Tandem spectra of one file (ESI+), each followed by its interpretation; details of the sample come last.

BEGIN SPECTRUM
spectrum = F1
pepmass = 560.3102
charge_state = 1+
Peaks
40.962[2.1%]
86.096[21.4%] C5H12N+
104.107[93.4%] C5H14NO+
105.110[3.8%]
162.955[14.2%] C2H5KO4P+
501.235[75.4%] C23H43KO7P+ (loss of C3H9N)
502.240[13.0%]
560.309[100.0%] precursor
END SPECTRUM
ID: Probably LPC 18:1, C26H52NO7P, as [M+K]+. RT 637 s.

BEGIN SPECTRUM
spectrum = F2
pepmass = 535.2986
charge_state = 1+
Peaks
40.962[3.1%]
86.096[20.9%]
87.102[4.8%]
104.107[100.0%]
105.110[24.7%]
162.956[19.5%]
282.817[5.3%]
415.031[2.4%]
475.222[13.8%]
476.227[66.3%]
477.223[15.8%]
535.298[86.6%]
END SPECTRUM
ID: Tentatively the lipid LPC 16:0 (C24H50NO7P, [M+K]+). What was isolated is the M+1 isotope of that ion. RT 646 s.

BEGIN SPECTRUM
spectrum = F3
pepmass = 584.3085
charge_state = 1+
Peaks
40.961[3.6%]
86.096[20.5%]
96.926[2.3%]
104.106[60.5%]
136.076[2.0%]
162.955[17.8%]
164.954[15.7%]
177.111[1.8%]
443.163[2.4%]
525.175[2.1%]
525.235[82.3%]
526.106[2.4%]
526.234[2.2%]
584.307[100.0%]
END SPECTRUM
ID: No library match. No formula scored well. Mass differences fit C3H9N to 525.235. By mass alone: 104.106 C5H14NO+, 86.096 C5H12N+. Commonly read as 104.106 (choline), 86.096 (leucine or isoleucine immonium), though other structures fit. RT 656 s.

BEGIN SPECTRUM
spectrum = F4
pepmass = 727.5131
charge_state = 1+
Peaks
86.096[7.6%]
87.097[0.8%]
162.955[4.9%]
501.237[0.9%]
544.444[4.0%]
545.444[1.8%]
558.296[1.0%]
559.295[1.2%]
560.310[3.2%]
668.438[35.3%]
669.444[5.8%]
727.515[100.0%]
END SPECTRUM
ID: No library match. No formula scored well. Mass differences fit C3H9N to 668.438. By mass alone: 86.096 C5H12N+. Commonly read as 86.096 (leucine or isoleucine immonium), though other structures fit. RT 660 s.

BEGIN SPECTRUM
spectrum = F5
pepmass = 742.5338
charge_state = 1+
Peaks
86.096[8.5%] C5H12N+
87.098[0.6%]
162.955[3.5%]
559.465[2.8%]
682.458[2.7%]
683.459[27.7%] C36H69NaO8P+ (loss of C3H9N)
684.460[3.2%]
742.533[100.0%] precursor
END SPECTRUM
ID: Likely formula C39H78NO8P ([M+Na]+, ion C39H78NNaO8P+). RT 662 s.

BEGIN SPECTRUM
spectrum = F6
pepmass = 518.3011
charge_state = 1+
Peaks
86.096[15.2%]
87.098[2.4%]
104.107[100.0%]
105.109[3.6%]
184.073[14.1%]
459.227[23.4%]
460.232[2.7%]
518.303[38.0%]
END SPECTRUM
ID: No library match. Ranked ion formulas (unconfirmed): C31H40N3O4+, score 0.32. Mass differences fit C3H9N to 459.227. By mass alone: 104.107 C5H14NO+, 86.096 C5H12N+. Commonly read as 104.107 (choline), though other structures fit. RT 668 s.

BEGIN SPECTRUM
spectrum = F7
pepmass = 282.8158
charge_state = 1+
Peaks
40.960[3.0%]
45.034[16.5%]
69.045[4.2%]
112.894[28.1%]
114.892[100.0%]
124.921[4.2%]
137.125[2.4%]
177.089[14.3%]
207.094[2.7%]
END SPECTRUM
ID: Reads as inorganic or metal-containing ion. RT 695 s.

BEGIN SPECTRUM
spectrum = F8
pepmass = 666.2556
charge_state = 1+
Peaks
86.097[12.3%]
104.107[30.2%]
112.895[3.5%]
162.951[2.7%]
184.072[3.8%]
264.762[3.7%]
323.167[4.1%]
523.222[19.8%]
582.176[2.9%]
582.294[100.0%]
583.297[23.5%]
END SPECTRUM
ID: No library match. No formula scored well. By mass alone: 104.107 C5H14NO+, 86.097 C5H12N+. Commonly read as 104.107 (choline), though other structures fit. RT 699 s.

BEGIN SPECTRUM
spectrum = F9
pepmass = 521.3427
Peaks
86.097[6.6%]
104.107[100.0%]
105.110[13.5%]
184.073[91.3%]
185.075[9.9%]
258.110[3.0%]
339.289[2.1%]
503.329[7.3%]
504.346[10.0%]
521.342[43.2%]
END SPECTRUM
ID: Tentatively the lipid LPC 18:2 (C26H50NO7P, [M+H]+). What was isolated is the M+1 isotope of that ion. RT 705 s.

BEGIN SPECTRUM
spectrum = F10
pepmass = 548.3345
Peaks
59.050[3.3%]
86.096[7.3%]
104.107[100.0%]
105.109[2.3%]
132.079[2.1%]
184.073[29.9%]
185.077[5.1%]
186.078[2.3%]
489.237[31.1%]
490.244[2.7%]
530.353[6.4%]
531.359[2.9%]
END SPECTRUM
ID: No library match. No formula scored well. By mass alone: 104.107 C5H14NO+, 86.096 C5H12N+. Commonly read as 104.107 (choline), though other structures fit. RT 710 s.

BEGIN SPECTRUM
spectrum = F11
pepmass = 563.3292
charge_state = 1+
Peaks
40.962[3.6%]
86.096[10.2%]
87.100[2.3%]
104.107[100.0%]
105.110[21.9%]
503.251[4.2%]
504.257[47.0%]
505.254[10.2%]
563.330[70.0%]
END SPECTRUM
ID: Tentatively the lipid LPC 18:0 (C26H54NO7P, [M+K]+). What was isolated is the M+1 isotope of that ion. RT 727 s.

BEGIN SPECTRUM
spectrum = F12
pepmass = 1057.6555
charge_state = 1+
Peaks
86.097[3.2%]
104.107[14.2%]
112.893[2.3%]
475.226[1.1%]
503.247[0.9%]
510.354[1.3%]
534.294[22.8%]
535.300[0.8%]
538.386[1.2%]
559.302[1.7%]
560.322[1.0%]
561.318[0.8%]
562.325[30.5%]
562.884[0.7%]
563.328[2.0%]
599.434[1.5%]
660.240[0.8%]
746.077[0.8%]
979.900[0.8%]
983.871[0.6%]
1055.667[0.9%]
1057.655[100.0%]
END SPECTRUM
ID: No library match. No formula scored well. By mass alone: 104.107 C5H14NO+, 86.097 C5H12N+. Commonly read as 104.107 (choline), though other structures fit. RT 728 s.

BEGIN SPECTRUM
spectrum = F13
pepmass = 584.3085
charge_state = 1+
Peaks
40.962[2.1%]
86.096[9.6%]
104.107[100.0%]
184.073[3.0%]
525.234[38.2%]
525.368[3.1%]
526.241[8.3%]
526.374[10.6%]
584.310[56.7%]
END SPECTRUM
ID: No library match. No formula scored well. Mass differences fit C3H9N to 525.234. By mass alone: 104.107 C5H14NO+, 86.096 C5H12N+. Commonly read as 104.107 (choline), though other structures fit. RT 731 s.

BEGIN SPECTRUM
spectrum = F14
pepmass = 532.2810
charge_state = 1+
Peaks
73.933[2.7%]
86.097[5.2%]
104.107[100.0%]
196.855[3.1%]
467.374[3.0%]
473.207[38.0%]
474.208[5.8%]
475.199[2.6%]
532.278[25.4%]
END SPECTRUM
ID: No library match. No formula scored well. Mass differences fit C3H9N to 473.207. By mass alone: 104.107 C5H14NO+, 86.097 C5H12N+. Commonly read as 104.107 (choline), though other structures fit. RT 735 s.

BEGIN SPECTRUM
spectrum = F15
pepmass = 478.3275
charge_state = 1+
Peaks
44.050[27.9%] C2H6N+
44.073[0.8%]
57.069[4.7%] C4H9+
62.061[14.6%] C2H8NO+
67.057[6.6%]
67.083[0.8%]
71.071[2.3%]
71.083[0.6%]
74.084[2.3%]
86.097[11.4%] C5H12N+
95.086[2.0%] C7H11+
181.028[4.3%]
264.752[4.9%]
279.158[0.7%]
283.263[1.3%] C18H35O2+
284.259[1.5%]
302.135[3.1%]
306.282[1.6%]
337.274[16.4%] C21H37O3+
338.273[1.0%]
364.862[0.8%]
419.253[7.2%]
439.893[1.2%]
478.329[100.0%] precursor
END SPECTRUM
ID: Tentative composition C24H49NO6P+. This scan alone may not settle the call. RT 741 s.

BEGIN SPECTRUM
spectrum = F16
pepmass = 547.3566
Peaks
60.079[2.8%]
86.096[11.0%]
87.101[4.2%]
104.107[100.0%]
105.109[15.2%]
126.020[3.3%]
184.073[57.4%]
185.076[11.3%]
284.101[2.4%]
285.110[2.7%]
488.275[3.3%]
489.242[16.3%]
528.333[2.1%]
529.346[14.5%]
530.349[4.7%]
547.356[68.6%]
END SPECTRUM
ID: Tentatively the lipid LPC 20:3 (C28H52NO7P, [M+H]+). What was isolated is the M+1 isotope of that ion. RT 741 s.

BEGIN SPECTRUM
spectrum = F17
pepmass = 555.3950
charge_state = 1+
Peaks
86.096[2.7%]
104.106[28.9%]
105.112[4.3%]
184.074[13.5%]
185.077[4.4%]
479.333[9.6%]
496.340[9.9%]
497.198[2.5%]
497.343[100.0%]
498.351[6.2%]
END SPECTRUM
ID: Tentative composition C26H57N3O7P+. What was isolated is the M+1 isotope of that ion. RT 744 s.

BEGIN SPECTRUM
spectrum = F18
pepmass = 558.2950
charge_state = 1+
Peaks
86.096[11.2%] C5H12N+
104.107[100.0%] C5H14NO+
499.222[48.6%] C23H41KO7P+ (loss of C3H9N)
500.224[3.5%]
558.295[59.7%] precursor
END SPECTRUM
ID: Tentatively the lipid LPC 18:2 (C26H50NO7P, [M+K]+). RT 752 s.

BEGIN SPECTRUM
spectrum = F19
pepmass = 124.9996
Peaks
42.034[3.3%]
45.034[100.0%] C2H5O+ (loss of HPO3)
45.060[2.1%]
62.962[5.2%]
68.013[3.3%]
80.974[29.0%] H2O3P+ (loss of C2H4O)
83.058[3.1%]
98.984[97.7%] H4O4P+ (loss of C2H2)
124.999[24.7%] precursor
END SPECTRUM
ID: Likely formula C2H5O4P ([M+H]+, ion C2H6O4P+). RT 755 s.
Structure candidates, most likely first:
  O=P1(O)OCCO1 as [M+H]+ 39%
  2-Hydroxyethyl phosphate, O=P(O)(O)OCCO as [M+H-H2O]+ 8%
  not listed 53%

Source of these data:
Organism: Homo sapiens
Instrument: 6545 Q-TOF LC/MS
Dose: 10 uL injection
Project: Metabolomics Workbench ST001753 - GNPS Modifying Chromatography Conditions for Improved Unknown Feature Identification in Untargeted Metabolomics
Keywords: GNPS
Accession: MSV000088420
